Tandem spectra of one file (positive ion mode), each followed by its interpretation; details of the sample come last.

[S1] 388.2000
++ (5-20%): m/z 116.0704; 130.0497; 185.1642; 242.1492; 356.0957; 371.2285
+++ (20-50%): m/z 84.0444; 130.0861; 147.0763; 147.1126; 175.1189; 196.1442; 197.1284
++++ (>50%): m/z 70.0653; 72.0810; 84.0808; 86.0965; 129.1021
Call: Low-mass fragments fit 147.1126 C6H15N2O2+, 147.0763 C5H11N2O3+, 130.0861 C6H12NO2+, 130.0497 C5H8NO3+, 129.1021 C6H13N2O+, 116.0704 C5H10NO2+, 86.0965 C5H12N+, 84.0808 C5H10N+, 84.0444 C4H6NO+, 72.0810 C4H10N+, 70.0653 C4H8N+. RT 0.5 min.

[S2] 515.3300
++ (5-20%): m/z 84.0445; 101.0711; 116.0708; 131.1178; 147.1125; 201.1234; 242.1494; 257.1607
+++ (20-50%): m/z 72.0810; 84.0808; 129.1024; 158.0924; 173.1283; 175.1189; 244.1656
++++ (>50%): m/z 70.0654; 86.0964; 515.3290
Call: Best ion formula, uncertain: C22H43N8O6+. RT 0.5 min.
Assigned peaks: m/z 515.3290 C22H43N8O6+ precursor | m/z 257.1607 C11H21N4O3+ | m/z 244.1656 C11H22N3O3+ | m/z 242.1494 C11H20N3O3+ | m/z 201.1234 C9H17N2O3+ | m/z 175.1189 C6H15N4O2+ | m/z 173.1283 C8H17N2O2+ | m/z 158.0924 C6H12N3O2+ | m/z 147.1125 C6H15N2O2+ | m/z 131.1178 C6H15N2O+ | m/z 129.1024 C6H13N2O+ | m/z 116.0708 C5H10NO2+ | m/z 101.0711 C4H9N2O+ | m/z 86.0964 C5H12N+ | m/z 84.0808 C5H10N+ | m/z 84.0445 C4H6NO+ | m/z 72.0810 C4H10N+ | m/z 70.0654 C4H8N+

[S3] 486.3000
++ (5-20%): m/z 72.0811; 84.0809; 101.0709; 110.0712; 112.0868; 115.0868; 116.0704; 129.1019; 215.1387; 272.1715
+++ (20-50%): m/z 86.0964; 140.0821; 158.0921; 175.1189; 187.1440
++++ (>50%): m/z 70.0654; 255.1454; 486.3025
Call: Low-mass fragments fit 158.0921 C6H12N3O2+, 140.0821 C6H10N3O+, 129.1019 C6H13N2O+, 116.0704 C5H10NO2+, 115.0868 C5H11N2O+, 112.0868 C5H10N3+, 110.0712 C5H8N3+, 101.0709 C4H9N2O+, 86.0964 C5H12N+, 84.0809 C5H10N+, 72.0811 C4H10N+, 70.0654 C4H8N+. RT 0.5 min.

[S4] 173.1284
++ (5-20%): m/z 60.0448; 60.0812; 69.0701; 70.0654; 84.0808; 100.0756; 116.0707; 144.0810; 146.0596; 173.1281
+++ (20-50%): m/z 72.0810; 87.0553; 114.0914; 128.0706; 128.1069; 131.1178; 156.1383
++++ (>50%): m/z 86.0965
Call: Ion C8H17N2O2+, likely [M+H]+ of C8H16N2O2; structure open. A better scan would help confirm this. RT 0.5 min.
Assigned peaks: m/z 173.1281 C8H17N2O2+ precursor | m/z 131.1178 C6H15N2O+ (C2H2O lost) | m/z 128.1069 C7H14NO+ (CH3NO lost) | m/z 128.0706 C6H10NO2+ (C2H7N lost) | m/z 116.0707 C5H10NO2+ (C3H7N lost) | m/z 114.0914 C6H12NO+ (C2H5NO lost) | m/z 100.0756 C5H10NO+ (C3H7NO lost) | m/z 87.0553 C3H7N2O+ (C5H10O lost) | m/z 86.0965 C5H12N+ (C3H5NO2 lost) | m/z 84.0808 C5H10N+ (C3H7NO2 lost) | m/z 72.0810 C4H10N+ | m/z 70.0654 C4H8N+ | m/z 69.0701 C5H9+ | m/z 60.0812 C3H10N+ | m/z 60.0448 C2H6NO+

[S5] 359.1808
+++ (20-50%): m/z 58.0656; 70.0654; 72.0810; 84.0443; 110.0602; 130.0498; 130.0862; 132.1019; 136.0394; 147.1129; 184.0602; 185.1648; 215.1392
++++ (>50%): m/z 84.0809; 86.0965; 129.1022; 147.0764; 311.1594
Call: Best ion formula, uncertain: C16H27N2O7+. A better scan would help confirm this. RT 0.6 min.
Assigned peaks: m/z 311.1594 C15H23N2O5+ (CH4O2 lost) | m/z 215.1392 C10H19N2O3+ | m/z 185.1648 C10H21N2O+ | m/z 184.0602 C8H10NO4+ | m/z 147.1129 C6H15N2O2+ | m/z 147.0764 C5H11N2O3+ | m/z 136.0394 C7H6NO2+ | m/z 132.1019 C6H14NO2+ | m/z 130.0862 C6H12NO2+ | m/z 130.0498 C5H8NO3+ | m/z 129.1022 C6H13N2O+ | m/z 110.0602 C6H8NO+ | m/z 86.0965 C5H12N+ | m/z 84.0809 C5H10N+ | m/z 84.0443 C4H6NO+ | m/z 72.0810 C4H10N+ | m/z 70.0654 C4H8N+ | m/z 58.0656 C3H8N+

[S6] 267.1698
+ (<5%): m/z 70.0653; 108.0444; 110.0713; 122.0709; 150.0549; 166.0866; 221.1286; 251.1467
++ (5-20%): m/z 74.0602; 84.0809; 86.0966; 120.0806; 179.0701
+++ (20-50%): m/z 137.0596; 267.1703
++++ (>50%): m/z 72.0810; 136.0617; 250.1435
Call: The ion is C14H23N2O3+. RT 0.6 min.
Assigned peaks: m/z 267.1703 C14H23N2O3+ precursor | m/z 250.1435 C14H20NO3+ (NH3 lost) | m/z 221.1286 C12H17N2O2+ (C2H6O lost) | m/z 179.0701 C10H11O3+ (C4H12N2 lost) | m/z 166.0866 C9H12NO2+ | m/z 137.0596 C8H9O2+ | m/z 120.0806 C8H10N+ | m/z 86.0966 C5H12N+ | m/z 84.0809 C5H10N+ | m/z 74.0602 C3H8NO+ | m/z 72.0810 C4H10N+

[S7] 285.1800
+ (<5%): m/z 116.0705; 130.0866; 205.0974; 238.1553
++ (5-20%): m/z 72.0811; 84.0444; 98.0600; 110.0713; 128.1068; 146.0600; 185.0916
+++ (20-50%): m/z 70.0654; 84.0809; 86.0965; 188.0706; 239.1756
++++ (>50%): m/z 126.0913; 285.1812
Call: Ion C14H25N2O4+, likely [M+H]+ of C14H24N2O4; structure open. Likely class: Carboxylic acids and derivatives. RT 0.6 min.
Assigned peaks: m/z 285.1812 C14H25N2O4+ precursor | m/z 239.1756 C13H23N2O2+ (CH2O2 lost) | m/z 205.0974 C11H13N2O2+ (C3H12O2 lost) | m/z 185.0916 C8H13N2O3+ | m/z 146.0600 C9H8NO+ | m/z 130.0866 C6H12NO2+ | m/z 128.1068 C7H14NO+ | m/z 126.0913 C7H12NO+ | m/z 116.0705 C5H10NO2+ | m/z 98.0600 C5H8NO+ | m/z 86.0965 C5H12N+ | m/z 84.0809 C5H10N+ | m/z 84.0444 C4H6NO+ | m/z 72.0811 C4H10N+ | m/z 70.0654 C4H8N+
Possible structures for C14H24N2O4 [M+H]+ (probability): CCC(C)C(NC(=O)C1CCCN(C(C)=O)C1)C(=O)O (0.14) | something else (0.86)

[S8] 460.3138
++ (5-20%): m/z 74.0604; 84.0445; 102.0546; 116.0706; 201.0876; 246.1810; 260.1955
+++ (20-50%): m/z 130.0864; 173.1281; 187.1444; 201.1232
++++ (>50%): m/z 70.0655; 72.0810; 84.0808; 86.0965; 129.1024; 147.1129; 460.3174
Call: Low-mass fragments fit 147.1129 C6H15N2O2+, 130.0864 C6H12NO2+, 129.1024 C6H13N2O+, 116.0706 C5H10NO2+, 102.0546 C4H8NO2+, 86.0965 C5H12N+, 84.0808 C5H10N+, 84.0445 C4H6NO+, 74.0604 C3H8NO+, 72.0810 C4H10N+, 70.0655 C4H8N+. RT 0.6 min.

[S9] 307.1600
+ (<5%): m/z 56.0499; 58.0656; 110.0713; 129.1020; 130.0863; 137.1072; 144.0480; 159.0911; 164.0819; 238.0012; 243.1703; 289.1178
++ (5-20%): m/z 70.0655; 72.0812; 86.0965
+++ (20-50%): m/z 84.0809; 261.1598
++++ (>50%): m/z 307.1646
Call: Low-mass fragments fit 159.0911 C10H11N2+, 137.1072 C8H13N2+, 130.0863 C6H12NO2+, 129.1020 C6H13N2O+, 110.0713 C5H8N3+, 86.0965 C5H12N+, 84.0809 C5H10N+, 72.0812 C4H10N+, 70.0655 C4H8N+, 58.0656 C3H8N+, 56.0499 C3H6N+. RT 0.6 min.

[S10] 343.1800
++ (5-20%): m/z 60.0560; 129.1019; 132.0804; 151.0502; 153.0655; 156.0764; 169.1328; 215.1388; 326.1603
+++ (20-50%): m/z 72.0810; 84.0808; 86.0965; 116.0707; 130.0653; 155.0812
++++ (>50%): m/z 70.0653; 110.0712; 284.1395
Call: Low-mass fragments fit 156.0764 C6H10N3O2+, 155.0812 C7H11N2O2+, 132.0804 C9H10N+, 130.0653 C9H8N+, 129.1019 C6H13N2O+, 116.0707 C5H10NO2+, 110.0712 C5H8N3+, 86.0965 C5H12N+, 84.0808 C5H10N+, 72.0810 C4H10N+, 70.0653 C4H8N+. RT 0.6 min.

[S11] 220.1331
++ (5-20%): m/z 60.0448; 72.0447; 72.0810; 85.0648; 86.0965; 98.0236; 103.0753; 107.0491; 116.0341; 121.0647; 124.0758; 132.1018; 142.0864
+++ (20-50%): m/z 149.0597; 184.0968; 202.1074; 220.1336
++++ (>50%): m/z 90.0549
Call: Best ion formula, uncertain: C13H18NO2+. A better scan would help confirm this. RT 0.7 min.
Assigned peaks: m/z 220.1336 C13H18NO2+ precursor | m/z 149.0597 C9H9O2+ (C4H9N lost) | m/z 142.0864 C7H12NO2+ (C6H6 lost) | m/z 132.1018 C6H14NO2+ (C7H4 lost) | m/z 124.0758 C7H10NO+ (C6H8O lost) | m/z 121.0647 C8H9O+ (C5H9NO lost) | m/z 107.0491 C7H7O+ | m/z 103.0753 C5H11O2+ | m/z 98.0236 C4H4NO2+ | m/z 90.0549 C3H8NO2+ | m/z 86.0965 C5H12N+ | m/z 85.0648 C5H9O+ | m/z 72.0810 C4H10N+ | m/z 72.0447 C3H6NO+ | m/z 60.0448 C2H6NO+

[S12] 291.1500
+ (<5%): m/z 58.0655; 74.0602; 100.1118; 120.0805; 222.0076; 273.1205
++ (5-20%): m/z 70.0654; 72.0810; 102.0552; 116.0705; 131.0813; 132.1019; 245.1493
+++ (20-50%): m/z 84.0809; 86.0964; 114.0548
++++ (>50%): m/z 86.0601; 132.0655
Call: Low-mass fragments fit 132.1019 C6H14NO2+, 132.0655 C5H10NO3+, 131.0813 C5H11N2O2+, 116.0705 C5H10NO2+, 114.0548 C5H8NO2+, 102.0552 C4H8NO2+, 86.0964 C5H12N+, 86.0601 C4H8NO+, 84.0809 C5H10N+, 72.0810 C4H10N+, 70.0654 C4H8N+. RT 0.7 min.

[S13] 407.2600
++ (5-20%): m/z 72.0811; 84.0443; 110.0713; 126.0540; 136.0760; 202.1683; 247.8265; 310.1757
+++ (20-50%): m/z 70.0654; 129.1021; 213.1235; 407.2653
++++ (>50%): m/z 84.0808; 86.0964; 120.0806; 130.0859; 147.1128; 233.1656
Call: Low-mass fragments fit 147.1128 C6H15N2O2+, 136.0760 C8H10NO+, 129.1021 C6H13N2O+, 120.0806 C8H10N+, 110.0713 C5H8N3+, 86.0964 C5H12N+, 84.0808 C5H10N+, 84.0443 C4H6NO+, 72.0811 C4H10N+, 70.0654 C4H8N+. RT 0.7 min.

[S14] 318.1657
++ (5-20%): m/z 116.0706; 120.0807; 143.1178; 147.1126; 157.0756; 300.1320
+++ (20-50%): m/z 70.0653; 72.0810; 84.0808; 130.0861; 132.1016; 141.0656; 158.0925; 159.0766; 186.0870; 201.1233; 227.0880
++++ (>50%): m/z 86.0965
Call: Ion C13H24N3O6+, likely [M+H]+ of C13H23N3O6; structure open. RT 0.7 min.
Assigned peaks: m/z 300.1320 C13H20N2O6+• | m/z 201.1233 C9H17N2O3+ | m/z 186.0870 C7H12N3O3+ | m/z 159.0766 C6H11N2O3+ | m/z 158.0925 C6H12N3O2+ | m/z 157.0756 C10H9N2+ | m/z 147.1126 C6H15N2O2+ | m/z 143.1178 C7H15N2O+ | m/z 141.0656 C6H9N2O2+ | m/z 132.1016 C6H14NO2+ | m/z 130.0861 C6H12NO2+ | m/z 120.0807 C8H10N+ | m/z 116.0706 C5H10NO2+ | m/z 86.0965 C5H12N+ | m/z 84.0808 C5H10N+ | m/z 72.0810 C4H10N+ | m/z 70.0653 C4H8N+
Possible structures for C13H23N3O6 [M+H]+ (probability): Asp-Ala-Ile, CCC(C)C(NC(=O)C(C)NC(=O)C(N)CC(=O)O)C(=O)O (0.15) | Ala-Asp-Leu, CC(C)CC(NC(=O)C(CC(=O)O)NC(=O)C(C)N)C(=O)O (0.09) | Gly-Glu-Leu, CC(C)CC(NC(=O)C(CCC(=O)O)NC(=O)CN)C(=O)O (0.09) | Asp-Ala-Leu, CC(C)CC(NC(=O)C(C)NC(=O)C(N)CC(=O)O)C(=O)O (0.09) | Ala-Asp-Ile, CCC(C)C(NC(=O)C(CC(=O)O)NC(=O)C(C)N)C(=O)O (0.08) | something else (0.50)

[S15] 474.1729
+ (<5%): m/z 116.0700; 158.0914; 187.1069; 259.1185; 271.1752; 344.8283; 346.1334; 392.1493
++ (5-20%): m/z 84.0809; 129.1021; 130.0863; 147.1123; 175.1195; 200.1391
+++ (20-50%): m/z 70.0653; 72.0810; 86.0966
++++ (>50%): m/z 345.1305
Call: Tentatively Folinic acid, Nc1nc(=O)c2c([nH]1)NCC(CNc1ccc(C(=O)NC(CCC(=O)O)C(=O)O)cc1)N2C=O or a related isomer (C20H23N7O7, [M+H]+). RT 0.7 min.
Assigned peaks: m/z 345.1305 C15H17N6O4+ | m/z 200.1391 C9H18N3O2+ | m/z 175.1195 C6H15N4O2+ | m/z 147.1123 C6H15N2O2+ | m/z 130.0863 C6H12NO2+ | m/z 129.1021 C6H13N2O+ | m/z 116.0700 C5H10NO2+ | m/z 86.0966 C5H12N+ | m/z 84.0809 C5H10N+ | m/z 72.0810 C4H10N+ | m/z 70.0653 C4H8N+
Possible structures for C20H23N7O7 [M+H]+ (probability): Folinic acid, Nc1nc(=O)c2c([nH]1)NCC(CNc1ccc(C(=O)NC(CCC(=O)O)C(=O)O)cc1)N2C=O (0.33) | 10-Formyltetrahydrofolate, Nc1nc2c(c(=O)[nH]1)NC(CN(C=O)c1ccc(C(=O)NC(CCC(=O)O)C(=O)O)cc1)CN2 (0.12) | Nc1nc(O)c2c(n1)NC(CNc1ccc(C(=O)NC(CCC(=O)O)C(=O)O)cc1)CN2C=O (0.07) | CN1C(=O)c2nc(N)nc(=O)n2CC1CNc1ccc(C(=O)NC(CCC(=O)O)C(=O)O)cc1 (0.05) | Nc1nc2c(c(=O)[nH]1)NC(CNc1ccc(C(=O)NC(CCC(=O)O)C(=O)O)cc1)CN2C=O (0.05) | something else (0.38)

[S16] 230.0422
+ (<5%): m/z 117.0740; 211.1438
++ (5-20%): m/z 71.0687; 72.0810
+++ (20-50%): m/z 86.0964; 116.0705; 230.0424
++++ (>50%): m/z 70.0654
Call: The ion is C10H9NNaO4+. Another ion of the same compound would help confirm this. RT 0.7 min.

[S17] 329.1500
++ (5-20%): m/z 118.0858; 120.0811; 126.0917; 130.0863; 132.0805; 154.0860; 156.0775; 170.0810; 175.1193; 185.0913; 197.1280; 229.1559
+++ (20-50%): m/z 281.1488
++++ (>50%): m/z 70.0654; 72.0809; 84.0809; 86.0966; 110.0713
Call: Low-mass fragments fit 170.0810 C8H12NO3+, 154.0860 C8H12NO2+, 132.0805 C9H10N+, 130.0863 C6H12NO2+, 126.0917 C7H12NO+, 120.0811 C8H10N+, 118.0858 C5H12NO2+, 110.0713 C5H8N3+, 86.0966 C5H12N+, 84.0809 C5H10N+, 72.0809 C4H10N+, 70.0654 C4H8N+. RT 0.7 min.

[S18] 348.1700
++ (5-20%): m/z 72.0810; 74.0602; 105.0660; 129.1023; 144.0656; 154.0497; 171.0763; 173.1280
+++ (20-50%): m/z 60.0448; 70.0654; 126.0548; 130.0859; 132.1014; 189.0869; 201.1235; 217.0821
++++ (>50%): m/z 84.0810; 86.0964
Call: Low-mass fragments fit 171.0763 C7H11N2O3+, 154.0497 C7H8NO3+, 144.0656 C6H10NO3+, 129.1023 C6H13N2O+, 126.0548 C6H8NO2+, 105.0660 C3H9N2O2+, 86.0964 C5H12N+, 84.0810 C5H10N+, 74.0602 C3H8NO+, 72.0810 C4H10N+, 70.0654 C4H8N+, 60.0448 C2H6NO+. RT 0.7 min.

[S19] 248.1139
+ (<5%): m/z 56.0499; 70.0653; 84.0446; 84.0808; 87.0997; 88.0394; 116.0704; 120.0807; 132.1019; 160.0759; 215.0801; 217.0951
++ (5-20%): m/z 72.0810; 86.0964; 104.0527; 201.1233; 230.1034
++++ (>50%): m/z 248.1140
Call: Best ion formula, uncertain: C10H19N2O3S+. The selected precursor is its M+1 isotope peak. RT 0.7 min.

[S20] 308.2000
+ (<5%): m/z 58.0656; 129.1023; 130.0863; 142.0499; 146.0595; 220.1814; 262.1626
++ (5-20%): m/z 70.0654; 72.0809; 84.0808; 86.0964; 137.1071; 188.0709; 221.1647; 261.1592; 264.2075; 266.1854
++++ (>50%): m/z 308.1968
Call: Low-mass fragments fit 130.0863 C6H12NO2+, 129.1023 C6H13N2O+, 86.0964 C5H12N+, 84.0808 C5H10N+, 72.0809 C4H10N+, 70.0654 C4H8N+, 58.0656 C3H8N+. RT 0.7 min.

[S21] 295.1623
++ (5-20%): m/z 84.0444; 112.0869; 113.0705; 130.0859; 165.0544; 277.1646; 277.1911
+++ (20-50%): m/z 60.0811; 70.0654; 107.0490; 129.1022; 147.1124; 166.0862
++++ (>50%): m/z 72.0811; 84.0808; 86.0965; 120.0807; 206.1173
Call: Low-mass fragments fit 147.1124 C6H15N2O2+, 130.0859 C6H12NO2+, 129.1022 C6H13N2O+, 113.0705 C5H9N2O+, 112.0869 C5H10N3+, 86.0965 C5H12N+, 84.0808 C5H10N+, 84.0444 C4H6NO+, 72.0811 C4H10N+, 70.0654 C4H8N+, 60.0811 C3H10N+. RT 0.8 min.

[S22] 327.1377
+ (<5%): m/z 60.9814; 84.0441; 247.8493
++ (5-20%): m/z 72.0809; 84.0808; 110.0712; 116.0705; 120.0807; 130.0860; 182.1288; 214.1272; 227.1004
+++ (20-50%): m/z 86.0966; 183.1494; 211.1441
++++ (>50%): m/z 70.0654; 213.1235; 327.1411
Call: Low-mass fragments fit 130.0860 C6H12NO2+, 120.0807 C8H10N+, 116.0705 C5H10NO2+, 110.0712 C5H8N3+, 86.0966 C5H12N+, 84.0808 C5H10N+, 84.0441 C4H6NO+, 72.0809 C4H10N+, 70.0654 C4H8N+. RT 0.8 min.

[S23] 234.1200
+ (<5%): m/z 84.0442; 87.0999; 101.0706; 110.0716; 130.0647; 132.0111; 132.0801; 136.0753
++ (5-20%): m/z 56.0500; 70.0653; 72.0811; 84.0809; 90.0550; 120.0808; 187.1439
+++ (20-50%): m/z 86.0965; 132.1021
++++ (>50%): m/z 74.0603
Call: Low-mass fragments fit 132.1021 C6H14NO2+, 120.0808 C8H10N+, 90.0550 C3H8NO2+, 86.0965 C5H12N+, 84.0809 C5H10N+, 74.0603 C3H8NO+, 72.0811 C4H10N+, 70.0653 C4H8N+, 56.0500 C3H6N+. RT 0.8 min.

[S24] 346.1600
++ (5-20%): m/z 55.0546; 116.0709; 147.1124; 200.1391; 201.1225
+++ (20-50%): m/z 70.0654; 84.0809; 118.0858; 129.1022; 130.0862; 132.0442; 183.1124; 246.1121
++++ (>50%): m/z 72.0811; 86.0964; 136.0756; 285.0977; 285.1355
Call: Low-mass fragments fit 147.1124 C6H15N2O2+, 136.0756 C8H10NO+, 130.0862 C6H12NO2+, 129.1022 C6H13N2O+, 118.0858 C5H12NO2+, 116.0709 C5H10NO2+, 86.0964 C5H12N+, 84.0809 C5H10N+, 72.0811 C4H10N+, 70.0654 C4H8N+, 55.0546 C4H7+. RT 0.8 min.

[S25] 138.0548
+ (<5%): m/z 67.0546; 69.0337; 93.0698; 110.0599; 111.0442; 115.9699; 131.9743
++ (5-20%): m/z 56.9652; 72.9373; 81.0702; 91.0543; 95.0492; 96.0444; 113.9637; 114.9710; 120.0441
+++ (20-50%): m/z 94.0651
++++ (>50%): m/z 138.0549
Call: The ion is C7H8NO2+. RT 0.8 min.

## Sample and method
Species: Homo sapiens
Mass spectrometer: Q Exactive
Preparation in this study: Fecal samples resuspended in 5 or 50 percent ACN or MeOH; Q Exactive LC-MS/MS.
Material: feces
Extract: 50% acetonitrile
Title: Fecal characterization test dataset
